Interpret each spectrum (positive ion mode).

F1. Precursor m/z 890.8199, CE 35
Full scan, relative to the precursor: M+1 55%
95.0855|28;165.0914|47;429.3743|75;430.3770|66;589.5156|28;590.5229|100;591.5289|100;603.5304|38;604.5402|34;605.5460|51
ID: Ion formula probably C56H108NO6+. RT 12.8 min.

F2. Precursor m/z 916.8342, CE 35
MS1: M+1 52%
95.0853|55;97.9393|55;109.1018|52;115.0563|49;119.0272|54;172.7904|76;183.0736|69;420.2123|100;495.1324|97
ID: Ion formula probably C58H110NO6+. RT 12.8 min.

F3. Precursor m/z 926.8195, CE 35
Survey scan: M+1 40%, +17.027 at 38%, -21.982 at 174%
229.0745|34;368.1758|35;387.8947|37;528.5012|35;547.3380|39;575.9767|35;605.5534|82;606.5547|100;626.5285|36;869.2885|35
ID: Ion formula C59H108NO6+; adduct and structure open. RT 12.8 min.

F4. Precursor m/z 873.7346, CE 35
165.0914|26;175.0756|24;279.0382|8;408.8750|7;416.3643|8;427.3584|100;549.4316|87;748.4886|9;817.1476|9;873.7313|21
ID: Ion formula probably C58H97O5+. (p = 0.57). RT 12.8 min.
Peak formulas, by exact mass: 873.7313 = C58H97O5+ (precursor); 549.4316 = C37H57O3+; 427.3584 = C29H47O2+; 175.0756 = C11H11O2+; 165.0914 = C10H13O2+

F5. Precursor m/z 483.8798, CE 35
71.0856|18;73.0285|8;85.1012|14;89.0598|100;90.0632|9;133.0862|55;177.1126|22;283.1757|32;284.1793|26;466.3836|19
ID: Fragments with one fitting formula: 89.0598 C4H9O2+, 85.1012 C6H13+, 73.0285 C3H5O2+, 71.0856 C5H11+. The spectrum may be mixed. RT 12.8 min.

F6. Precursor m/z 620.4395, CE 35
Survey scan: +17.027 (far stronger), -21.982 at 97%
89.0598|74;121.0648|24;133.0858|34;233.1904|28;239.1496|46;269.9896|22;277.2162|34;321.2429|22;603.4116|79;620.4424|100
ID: Ion C32H62NO10+, likely [M+NH4]+ of C32H58O10; structure open. (p = 0.90). RT 12.8 min.
Peak formulas, by exact mass: 620.4424 = C32H62NO10+ (precursor); 603.4116 = C32H59O10+; 321.2429 = C20H33O3+; 277.2162 = C18H29O2+; 239.1496 = C10H23O6+; 233.1904 = C16H25O+; 121.0648 = C8H9O+; 89.0598 = C4H9O2+
Candidates for C32H58O10 [M+NH4]+, with the chance of each: Igepal CA, CC(C)(C)CC(C)(C)c1ccc(OCCOCCOCCOCCOCCOCCOCCOCCOCCO)cc1 (28%); CCCCCCCCc1ccc(OCCOCCOCCOCCOCCOCCOCCOCCOCCO)cc1 (17%); CCCCCCCCc1ccccc1OCCOCCOCCOCCOCCOCCOCCOCCOCCO (3%); other (52%)

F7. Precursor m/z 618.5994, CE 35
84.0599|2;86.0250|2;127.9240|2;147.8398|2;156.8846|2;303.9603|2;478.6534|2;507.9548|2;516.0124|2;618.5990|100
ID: Likely inorganic or metal-containing ion. (p = 0.65). RT 12.8 min.

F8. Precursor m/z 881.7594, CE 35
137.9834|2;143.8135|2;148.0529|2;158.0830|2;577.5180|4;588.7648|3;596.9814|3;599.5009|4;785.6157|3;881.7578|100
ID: Ion formula C55H102NaO6+; adduct and structure open. A better scan would help confirm this. RT 12.8 min.

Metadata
Species: Homo sapiens
Instrument: Obitrap ID-X Tribrid
Study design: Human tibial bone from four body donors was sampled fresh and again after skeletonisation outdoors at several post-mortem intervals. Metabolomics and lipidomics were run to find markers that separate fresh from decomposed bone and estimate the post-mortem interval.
Sample: time: 219 days post-mortem; method: reversed-phase C18, positive ESI, lipidomics; clinical group: deceased body donor; decomposition stage: Skeletonised; material: tibial bone
Data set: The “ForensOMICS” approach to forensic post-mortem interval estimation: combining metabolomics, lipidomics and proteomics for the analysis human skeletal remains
